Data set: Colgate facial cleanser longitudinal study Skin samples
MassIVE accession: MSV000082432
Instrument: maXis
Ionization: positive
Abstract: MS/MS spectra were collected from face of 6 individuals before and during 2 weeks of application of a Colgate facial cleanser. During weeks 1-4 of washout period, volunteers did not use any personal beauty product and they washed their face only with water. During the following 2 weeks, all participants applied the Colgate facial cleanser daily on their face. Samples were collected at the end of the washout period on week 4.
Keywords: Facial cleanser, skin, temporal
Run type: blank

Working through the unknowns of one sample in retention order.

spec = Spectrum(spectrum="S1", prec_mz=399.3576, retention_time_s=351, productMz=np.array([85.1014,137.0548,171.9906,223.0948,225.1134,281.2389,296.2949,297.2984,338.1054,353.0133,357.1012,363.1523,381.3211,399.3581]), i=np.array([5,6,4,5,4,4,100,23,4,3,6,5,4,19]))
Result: Likely formula C23H46N2O3 ([M+H]+, ion C23H47N2O3+).
Peak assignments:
399.3581: C23H47N2O3+ precursor
296.2949: C19H38NO+
85.1014: C6H13+
Structure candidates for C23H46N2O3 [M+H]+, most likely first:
pendecamaine, CCCCCCCCCCCCCCCC(=O)NCCC[N+](C)(C)CC(=O)[O-], p=0.45
not listed, p=0.55

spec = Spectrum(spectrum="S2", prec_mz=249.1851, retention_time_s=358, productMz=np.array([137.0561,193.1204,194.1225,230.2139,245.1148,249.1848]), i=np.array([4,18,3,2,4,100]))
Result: Likely formula C16H24O2 ([M+H]+, ion C16H25O2+).
Peak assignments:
249.1848: C16H25O2+ precursor
193.1204: C12H17O2+

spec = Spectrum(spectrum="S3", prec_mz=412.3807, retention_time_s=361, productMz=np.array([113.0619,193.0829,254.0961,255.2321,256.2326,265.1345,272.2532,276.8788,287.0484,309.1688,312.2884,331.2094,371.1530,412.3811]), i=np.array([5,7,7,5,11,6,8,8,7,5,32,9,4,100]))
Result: The ion is C25H50NO3+. This scan alone may not settle the call.

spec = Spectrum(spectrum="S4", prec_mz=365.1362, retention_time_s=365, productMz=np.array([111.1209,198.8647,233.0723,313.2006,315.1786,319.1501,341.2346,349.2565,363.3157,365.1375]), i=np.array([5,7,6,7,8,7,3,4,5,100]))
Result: The ion is C20H22NaO5+. Another ion of the same compound would help confirm this.

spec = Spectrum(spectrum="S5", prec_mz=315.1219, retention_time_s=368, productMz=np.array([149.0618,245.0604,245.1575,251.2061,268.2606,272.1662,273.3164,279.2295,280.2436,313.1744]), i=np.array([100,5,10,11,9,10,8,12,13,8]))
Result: Tentative composition C18H19O5+. This scan alone may not settle the call. Much of the strong signal is not assigned to this ion.

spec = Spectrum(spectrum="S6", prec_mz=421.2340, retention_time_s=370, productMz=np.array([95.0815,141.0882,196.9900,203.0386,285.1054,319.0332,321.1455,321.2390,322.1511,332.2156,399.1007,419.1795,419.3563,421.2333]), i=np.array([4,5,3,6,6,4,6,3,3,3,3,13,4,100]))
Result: The ion is C18H39NaO7P+. This scan alone may not settle the call.

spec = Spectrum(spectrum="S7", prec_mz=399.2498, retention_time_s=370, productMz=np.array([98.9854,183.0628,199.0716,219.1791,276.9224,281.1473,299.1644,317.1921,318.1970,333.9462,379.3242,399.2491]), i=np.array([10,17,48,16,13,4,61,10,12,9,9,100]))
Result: The ion is C18H40O7P+. This scan alone may not settle the call.

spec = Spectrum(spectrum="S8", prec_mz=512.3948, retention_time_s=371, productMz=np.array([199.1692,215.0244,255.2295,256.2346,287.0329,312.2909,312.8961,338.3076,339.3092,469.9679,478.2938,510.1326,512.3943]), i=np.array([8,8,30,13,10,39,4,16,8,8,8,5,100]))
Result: Tentative composition C29H54NO6+. This scan alone may not settle the call.
Peak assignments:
512.3943: C29H54NO6+ precursor
338.3076: C21H40NO2+
312.2909: C19H38NO2+
255.2295: C16H31O2+
199.1692: C12H23O2+

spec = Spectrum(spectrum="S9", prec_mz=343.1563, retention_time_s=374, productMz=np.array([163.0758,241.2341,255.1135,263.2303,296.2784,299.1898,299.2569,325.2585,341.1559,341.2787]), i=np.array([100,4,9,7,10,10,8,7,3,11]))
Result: [M+H]+ of C20H22O5; a weak lead is Di(propylene glycol) dibenzoate, CC(COCC(C)OC(=O)c1ccccc1)OC(=O)c1ccccc1 or something close to it. This scan alone may not settle the call.
Peak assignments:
163.0758: C10H11O2+
Structure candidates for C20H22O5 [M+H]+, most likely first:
Di(propylene glycol) dibenzoate, CC(COCC(C)OC(=O)c1ccccc1)OC(=O)c1ccccc1, p=0.42
3-(3-benzoyloxypropoxy)propyl benzoate, O=C(OCCCOCCCOC(=O)c1ccccc1)c1ccccc1, p=0.05
2-(2-benzoyloxypropoxy)propyl benzoate, CC(COC(=O)c1ccccc1)OCC(C)OC(=O)c1ccccc1, p=0.04
not listed, p=0.49

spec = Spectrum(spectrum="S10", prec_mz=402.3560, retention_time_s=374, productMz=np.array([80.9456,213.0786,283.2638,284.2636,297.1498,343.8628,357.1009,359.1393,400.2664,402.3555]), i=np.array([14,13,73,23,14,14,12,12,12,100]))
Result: The ion is C23H48NO4+. This scan alone may not settle the call.

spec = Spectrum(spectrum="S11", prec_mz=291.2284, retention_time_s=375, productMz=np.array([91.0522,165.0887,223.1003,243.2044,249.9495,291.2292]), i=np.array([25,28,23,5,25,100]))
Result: The ion is C17H32NaO2+. Another ion of the same compound would help confirm this.

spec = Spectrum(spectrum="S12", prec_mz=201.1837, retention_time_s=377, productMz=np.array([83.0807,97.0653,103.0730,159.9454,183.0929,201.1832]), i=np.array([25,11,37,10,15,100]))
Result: The ion is C12H25O2+. This scan alone may not settle the call.

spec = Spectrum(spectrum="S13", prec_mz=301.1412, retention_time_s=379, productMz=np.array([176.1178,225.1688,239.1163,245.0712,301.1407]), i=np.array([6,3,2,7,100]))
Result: Tentative composition C16H22NaO4+. This scan alone may not settle the call.

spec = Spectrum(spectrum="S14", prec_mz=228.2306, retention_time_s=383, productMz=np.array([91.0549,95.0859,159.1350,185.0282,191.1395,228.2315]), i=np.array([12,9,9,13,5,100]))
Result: Tentative composition C14H30NO+. This scan alone may not settle the call.

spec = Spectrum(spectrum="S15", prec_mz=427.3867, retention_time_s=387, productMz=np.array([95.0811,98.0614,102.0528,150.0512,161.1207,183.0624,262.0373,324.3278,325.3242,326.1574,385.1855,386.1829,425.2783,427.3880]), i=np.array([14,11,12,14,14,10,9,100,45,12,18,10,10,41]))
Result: The ion is C25H51N2O3+. This scan alone may not settle the call.
